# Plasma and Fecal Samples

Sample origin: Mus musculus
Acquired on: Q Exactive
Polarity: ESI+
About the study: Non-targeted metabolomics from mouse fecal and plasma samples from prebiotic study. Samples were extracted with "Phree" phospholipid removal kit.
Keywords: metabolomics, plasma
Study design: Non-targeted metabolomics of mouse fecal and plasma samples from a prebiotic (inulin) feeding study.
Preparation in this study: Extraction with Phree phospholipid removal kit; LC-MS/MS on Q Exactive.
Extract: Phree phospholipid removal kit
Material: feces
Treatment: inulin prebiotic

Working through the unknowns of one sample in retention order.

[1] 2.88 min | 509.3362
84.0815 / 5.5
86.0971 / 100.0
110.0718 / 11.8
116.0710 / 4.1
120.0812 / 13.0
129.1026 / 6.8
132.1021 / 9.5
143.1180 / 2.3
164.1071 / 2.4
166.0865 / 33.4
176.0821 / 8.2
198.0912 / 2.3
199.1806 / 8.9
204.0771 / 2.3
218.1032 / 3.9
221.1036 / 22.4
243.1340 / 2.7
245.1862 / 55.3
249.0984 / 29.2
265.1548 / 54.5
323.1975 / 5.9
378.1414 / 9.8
Small ions: 120.0812 C8H10N+, 86.0971 C5H12N+, 84.0815 C5H10N+. No confident formula. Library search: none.

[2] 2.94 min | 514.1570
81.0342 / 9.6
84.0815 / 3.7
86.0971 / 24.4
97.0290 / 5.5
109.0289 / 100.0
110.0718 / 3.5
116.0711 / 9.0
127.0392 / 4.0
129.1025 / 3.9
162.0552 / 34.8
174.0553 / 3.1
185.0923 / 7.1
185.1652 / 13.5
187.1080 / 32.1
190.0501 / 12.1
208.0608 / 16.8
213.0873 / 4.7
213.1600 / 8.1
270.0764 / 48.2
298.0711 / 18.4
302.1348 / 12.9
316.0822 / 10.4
Precursor loses C12H20O10 to 190.0501. Assigned ions: 270.0764 C15H12NO4+, 109.0289 C6H5O2+. C22H28NO13+; most likely C22H27NO13 as [M+H]+. No structure assigned. Confidence 0.86.

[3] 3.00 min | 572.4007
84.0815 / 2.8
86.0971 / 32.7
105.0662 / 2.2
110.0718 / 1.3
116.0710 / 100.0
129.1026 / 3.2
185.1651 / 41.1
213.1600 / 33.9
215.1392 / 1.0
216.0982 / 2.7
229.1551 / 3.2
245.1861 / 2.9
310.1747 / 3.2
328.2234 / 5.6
Small ions: 116.0710 C5H10NO2+, 86.0971 C5H12N+. No confident formula. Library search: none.

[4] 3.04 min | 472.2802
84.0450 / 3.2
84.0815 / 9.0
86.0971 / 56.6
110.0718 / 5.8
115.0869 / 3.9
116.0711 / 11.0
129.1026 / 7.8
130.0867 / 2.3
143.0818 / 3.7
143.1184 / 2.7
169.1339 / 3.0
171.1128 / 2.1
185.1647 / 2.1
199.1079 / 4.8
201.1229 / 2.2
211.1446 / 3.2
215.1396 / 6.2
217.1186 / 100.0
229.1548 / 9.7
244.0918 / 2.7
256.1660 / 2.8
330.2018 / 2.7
Small ions: 116.0711 C5H10NO2+, 86.0971 C5H12N+, 84.0815 C5H10N+. Tentative formulas, best first: C26H38N3O5+ (97% of fragment height). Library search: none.

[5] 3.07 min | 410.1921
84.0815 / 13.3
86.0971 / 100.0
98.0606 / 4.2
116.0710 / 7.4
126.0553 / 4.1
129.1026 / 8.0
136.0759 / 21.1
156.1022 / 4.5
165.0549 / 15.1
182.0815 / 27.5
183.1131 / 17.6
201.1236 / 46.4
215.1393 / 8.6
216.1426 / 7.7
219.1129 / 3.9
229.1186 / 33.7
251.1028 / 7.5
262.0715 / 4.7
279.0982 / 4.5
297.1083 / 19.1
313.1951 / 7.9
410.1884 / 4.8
Tentatively Ile-Asp-Tyr, CCC(C)C(N)C(=O)NC(CC(=O)O)C(=O)NC(Cc1ccc(O)cc1)C(=O)O or a related isomer (C19H27N3O7, [M+H]+). Confidence 0.52.
Candidates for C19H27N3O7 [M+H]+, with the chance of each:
  Ile-Asp-Tyr, CCC(C)C(N)C(=O)NC(CC(=O)O)C(=O)NC(Cc1ccc(O)cc1)C(=O)O, p=37%
  Leu-Asp-Tyr, CC(C)CC(N)C(=O)NC(CC(=O)O)C(=O)NC(Cc1ccc(O)cc1)C(=O)O, p=8%
  not listed, p=55%

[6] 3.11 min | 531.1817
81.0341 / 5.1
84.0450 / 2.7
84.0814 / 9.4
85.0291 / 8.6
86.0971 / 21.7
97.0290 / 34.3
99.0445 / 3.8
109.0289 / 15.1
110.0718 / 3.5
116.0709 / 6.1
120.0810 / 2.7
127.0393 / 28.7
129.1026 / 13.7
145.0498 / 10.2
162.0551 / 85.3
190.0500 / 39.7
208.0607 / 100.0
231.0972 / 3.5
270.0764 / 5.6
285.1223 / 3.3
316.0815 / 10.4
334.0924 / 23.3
Small ions: 109.0289 C6H5O2+, 97.0290 C5H5O2+, 86.0971 C5H12N+. Tentative formulas, best first: C22H31N2O13+ (98% of fragment height). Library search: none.

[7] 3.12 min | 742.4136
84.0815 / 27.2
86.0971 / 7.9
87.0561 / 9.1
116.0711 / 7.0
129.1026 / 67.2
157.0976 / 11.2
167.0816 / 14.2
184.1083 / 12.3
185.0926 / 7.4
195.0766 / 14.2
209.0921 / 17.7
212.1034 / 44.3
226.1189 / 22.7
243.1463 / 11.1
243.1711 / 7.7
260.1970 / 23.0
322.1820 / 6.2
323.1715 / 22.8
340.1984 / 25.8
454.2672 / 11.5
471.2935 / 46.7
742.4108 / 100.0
Small ions: 87.0561 C3H7N2O+, 86.0971 C5H12N+, 84.0815 C5H10N+. No confident formula. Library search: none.

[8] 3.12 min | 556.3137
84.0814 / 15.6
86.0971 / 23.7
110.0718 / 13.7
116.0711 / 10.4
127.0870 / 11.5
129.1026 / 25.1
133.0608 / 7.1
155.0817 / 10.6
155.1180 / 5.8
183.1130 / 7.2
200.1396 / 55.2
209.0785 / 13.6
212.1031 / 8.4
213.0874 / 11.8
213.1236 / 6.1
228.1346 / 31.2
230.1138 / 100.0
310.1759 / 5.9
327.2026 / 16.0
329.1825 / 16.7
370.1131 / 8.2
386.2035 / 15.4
Small ions: 127.0870 C6H11N2O+, 86.0971 C5H12N+, 84.0814 C5H10N+. Tentative formulas, best first: C29H42N5O6+ (97% of fragment height). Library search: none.

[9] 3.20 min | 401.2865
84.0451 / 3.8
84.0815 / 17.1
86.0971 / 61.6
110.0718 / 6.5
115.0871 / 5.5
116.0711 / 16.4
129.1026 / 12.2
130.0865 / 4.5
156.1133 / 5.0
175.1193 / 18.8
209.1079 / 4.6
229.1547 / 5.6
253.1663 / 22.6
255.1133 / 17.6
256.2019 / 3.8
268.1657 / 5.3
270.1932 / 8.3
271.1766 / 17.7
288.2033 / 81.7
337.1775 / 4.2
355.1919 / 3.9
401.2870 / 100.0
Fragments: 288.2033 C12H26N5O3+, 253.1663 C12H21N4O2+, 86.0971 C5H12N+. Tentatively Ile-Arg-Leu, CCC(C)C(N)C(=O)NC(CCCN=C(N)N)C(=O)NC(CC(C)C)C(=O)O or a related isomer (C18H36N6O4, [M+H]+). Class: Polypeptides. Confidence 0.52.

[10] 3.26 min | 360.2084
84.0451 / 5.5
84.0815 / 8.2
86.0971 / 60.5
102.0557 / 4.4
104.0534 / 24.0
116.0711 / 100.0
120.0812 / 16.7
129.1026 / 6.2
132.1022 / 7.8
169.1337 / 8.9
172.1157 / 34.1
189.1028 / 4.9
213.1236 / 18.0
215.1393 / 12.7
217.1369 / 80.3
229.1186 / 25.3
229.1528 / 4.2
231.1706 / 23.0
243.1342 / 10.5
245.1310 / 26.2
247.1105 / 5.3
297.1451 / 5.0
Small ions: 120.0812 C8H10N+, 116.0711 C5H10NO2+, 86.0971 C5H12N+. No confident formula. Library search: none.

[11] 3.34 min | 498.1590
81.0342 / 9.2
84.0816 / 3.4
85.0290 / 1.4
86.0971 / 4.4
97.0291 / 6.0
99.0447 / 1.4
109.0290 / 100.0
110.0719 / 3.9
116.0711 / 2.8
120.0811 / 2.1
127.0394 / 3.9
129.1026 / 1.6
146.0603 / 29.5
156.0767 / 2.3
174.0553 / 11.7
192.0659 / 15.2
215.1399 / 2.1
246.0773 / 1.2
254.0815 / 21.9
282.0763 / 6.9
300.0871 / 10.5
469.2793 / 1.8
Precursor loses C12H20O10 to 174.0553. Peaks explained: 300.0871 C16H14NO5+, 254.0815 C15H12NO3+, 192.0659 C10H10NO3+, 174.0553 C10H8NO2+, 146.0603 C9H8NO+, 109.0290 C6H5O2+. C22H28NO12+; most likely C22H27NO12 as [M+H]+. No structure assigned. Confidence 0.84.

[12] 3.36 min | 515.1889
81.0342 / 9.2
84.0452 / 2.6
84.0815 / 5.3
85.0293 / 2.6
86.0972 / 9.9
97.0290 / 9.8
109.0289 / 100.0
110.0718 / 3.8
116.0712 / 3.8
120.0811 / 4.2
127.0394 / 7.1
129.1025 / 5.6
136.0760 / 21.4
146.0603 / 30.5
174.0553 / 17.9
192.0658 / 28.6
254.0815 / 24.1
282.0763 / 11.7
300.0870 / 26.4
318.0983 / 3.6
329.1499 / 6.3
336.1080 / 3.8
Ion formula probably C22H31N2O12+. Another ion of the same compound would help confirm this. Confidence 0.54.

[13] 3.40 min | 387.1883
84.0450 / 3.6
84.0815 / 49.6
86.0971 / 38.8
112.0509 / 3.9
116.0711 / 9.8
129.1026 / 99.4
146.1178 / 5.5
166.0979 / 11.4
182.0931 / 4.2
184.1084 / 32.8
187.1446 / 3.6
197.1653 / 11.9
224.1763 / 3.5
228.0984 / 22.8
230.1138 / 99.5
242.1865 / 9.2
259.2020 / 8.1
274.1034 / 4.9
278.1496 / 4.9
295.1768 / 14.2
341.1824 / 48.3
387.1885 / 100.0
Precursor loses CH2O2 to 341.1824, C8H13NO5 to 184.1084. Ion formula probably C16H27N4O7+. This scan alone may not settle the call. Confidence 0.70.

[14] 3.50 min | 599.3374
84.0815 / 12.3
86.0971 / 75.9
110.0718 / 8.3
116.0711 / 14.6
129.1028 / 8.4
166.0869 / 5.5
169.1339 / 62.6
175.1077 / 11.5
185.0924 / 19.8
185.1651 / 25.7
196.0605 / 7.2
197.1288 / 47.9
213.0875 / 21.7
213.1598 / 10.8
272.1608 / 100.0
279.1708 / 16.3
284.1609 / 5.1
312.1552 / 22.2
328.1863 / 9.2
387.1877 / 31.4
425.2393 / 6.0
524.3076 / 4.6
Small ions: 116.0711 C5H10NO2+, 86.0971 C5H12N+, 84.0815 C5H10N+. No confident formula. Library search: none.

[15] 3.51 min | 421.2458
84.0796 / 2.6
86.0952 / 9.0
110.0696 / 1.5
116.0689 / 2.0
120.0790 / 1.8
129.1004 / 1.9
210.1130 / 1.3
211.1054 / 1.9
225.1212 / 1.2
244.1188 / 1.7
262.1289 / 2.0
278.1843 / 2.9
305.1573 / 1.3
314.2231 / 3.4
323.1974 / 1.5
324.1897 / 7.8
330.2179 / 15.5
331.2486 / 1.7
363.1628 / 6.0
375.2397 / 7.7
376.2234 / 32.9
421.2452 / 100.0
Precursor loses CH3NO to 376.2234, CH2O2 to 375.2397. No confident formula. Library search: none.

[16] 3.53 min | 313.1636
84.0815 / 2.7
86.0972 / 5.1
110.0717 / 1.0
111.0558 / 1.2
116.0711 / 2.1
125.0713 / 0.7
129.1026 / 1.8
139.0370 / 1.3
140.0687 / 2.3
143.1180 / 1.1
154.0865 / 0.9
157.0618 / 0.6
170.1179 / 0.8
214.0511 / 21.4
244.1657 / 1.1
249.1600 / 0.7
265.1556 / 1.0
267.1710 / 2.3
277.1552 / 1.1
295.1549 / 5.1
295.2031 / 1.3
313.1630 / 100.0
Precursor loses H2O to 295.1549. Small ions: 116.0711 C5H10NO2+, 86.0972 C5H12N+, 84.0815 C5H10N+. No confident formula. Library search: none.

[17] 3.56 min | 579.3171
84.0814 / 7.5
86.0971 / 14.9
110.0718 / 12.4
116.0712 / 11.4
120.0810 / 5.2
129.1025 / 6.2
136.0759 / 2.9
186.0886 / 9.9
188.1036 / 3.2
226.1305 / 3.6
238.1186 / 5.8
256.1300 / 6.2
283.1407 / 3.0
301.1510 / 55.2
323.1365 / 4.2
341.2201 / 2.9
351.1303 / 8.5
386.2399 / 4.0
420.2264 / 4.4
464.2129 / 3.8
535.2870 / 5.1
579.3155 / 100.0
Small ions: 116.0712 C5H10NO2+, 86.0971 C5H12N+, 84.0814 C5H10N+. No confident formula. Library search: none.

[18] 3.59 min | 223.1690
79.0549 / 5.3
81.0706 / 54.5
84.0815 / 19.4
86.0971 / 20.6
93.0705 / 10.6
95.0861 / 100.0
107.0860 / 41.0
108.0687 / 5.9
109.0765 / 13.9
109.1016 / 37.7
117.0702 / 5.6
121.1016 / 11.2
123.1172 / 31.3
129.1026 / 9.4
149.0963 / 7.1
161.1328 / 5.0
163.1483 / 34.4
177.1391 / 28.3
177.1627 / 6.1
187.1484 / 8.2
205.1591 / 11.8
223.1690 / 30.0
Precursor loses H2O to 205.1591, C2H4O2 to 163.1483. Small ions: 107.0860 C8H11+, 95.0861 C7H11+, 81.0706 C6H9+. No confident formula. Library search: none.

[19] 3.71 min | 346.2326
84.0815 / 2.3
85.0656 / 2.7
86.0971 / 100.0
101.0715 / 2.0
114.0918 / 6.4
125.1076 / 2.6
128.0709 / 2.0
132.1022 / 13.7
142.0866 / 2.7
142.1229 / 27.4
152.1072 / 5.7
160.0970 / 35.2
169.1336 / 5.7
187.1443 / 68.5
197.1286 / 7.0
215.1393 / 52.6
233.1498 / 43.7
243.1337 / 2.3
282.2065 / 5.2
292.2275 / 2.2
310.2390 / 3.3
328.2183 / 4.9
Main product ions: 215.1393 C10H19N2O3+, 187.1443 C9H19N2O2+, 86.0971 C5H12N+. Tentatively Thr-Leu-Ile, CCC(C)C(NC(=O)C(CC(C)C)NC(=O)C(N)C(C)O)C(=O)O or a related isomer (C16H31N3O5, [M+H]+). Class: Polypeptides. Confidence 0.52.
Candidates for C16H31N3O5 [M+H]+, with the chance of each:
  Thr-Ile-Ile, CCC(C)C(NC(=O)C(NC(=O)C(N)C(C)O)C(C)CC)C(=O)O, p=13%
  Thr-Ile-Leu, CCC(C)C(NC(=O)C(N)C(C)O)C(=O)NC(CC(C)C)C(=O)O, p=7%
  Thr-Leu-Ile, CCC(C)C(NC(=O)C(CC(C)C)NC(=O)C(N)C(C)O)C(=O)O, p=5%
  not listed, p=75%

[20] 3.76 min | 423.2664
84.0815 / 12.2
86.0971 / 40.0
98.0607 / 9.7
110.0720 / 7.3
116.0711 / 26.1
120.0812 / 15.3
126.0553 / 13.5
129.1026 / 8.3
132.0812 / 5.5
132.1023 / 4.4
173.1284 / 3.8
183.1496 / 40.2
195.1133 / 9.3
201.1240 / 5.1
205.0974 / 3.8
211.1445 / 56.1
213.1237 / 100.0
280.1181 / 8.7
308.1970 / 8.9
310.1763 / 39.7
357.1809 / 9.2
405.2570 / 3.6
Small ions: 120.0812 C8H10N+, 116.0711 C5H10NO2+, 86.0971 C5H12N+. Tentative formulas, best first: C26H35N2O3+ (78% of fragment height). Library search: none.

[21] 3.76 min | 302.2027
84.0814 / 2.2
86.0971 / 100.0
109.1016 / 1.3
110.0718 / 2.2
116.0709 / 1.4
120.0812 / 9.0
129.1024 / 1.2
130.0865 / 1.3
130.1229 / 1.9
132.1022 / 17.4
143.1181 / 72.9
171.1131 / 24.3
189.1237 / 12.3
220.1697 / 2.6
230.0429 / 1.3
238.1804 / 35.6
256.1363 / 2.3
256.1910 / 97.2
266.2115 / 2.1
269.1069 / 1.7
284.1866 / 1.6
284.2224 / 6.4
Small ions: 86.0971 C5H12N+. No confident formula. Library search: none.

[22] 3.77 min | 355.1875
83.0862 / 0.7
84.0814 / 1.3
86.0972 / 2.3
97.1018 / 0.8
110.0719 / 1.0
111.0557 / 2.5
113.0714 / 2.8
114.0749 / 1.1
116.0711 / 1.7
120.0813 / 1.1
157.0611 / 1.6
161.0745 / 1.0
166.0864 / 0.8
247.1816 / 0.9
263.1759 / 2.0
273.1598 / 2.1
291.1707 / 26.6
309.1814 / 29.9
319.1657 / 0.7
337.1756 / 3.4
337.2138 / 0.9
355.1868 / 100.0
Precursor loses CH2O2 to 309.1814, CH2O2 + H2O to 291.1707. Tentative formulas, best first: C17H27N2O6+ (88% of fragment height); C18H23N6O2+ (81% of fragment height). The first would be C17H26N2O6 as [M+H]+. Under C17H27N2O6+: peaks explained: 337.1756 C17H25N2O5+, 309.1814 C16H25N2O4+, 291.1707 C16H23N2O3+, 113.0714 C5H9N2O+. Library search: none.
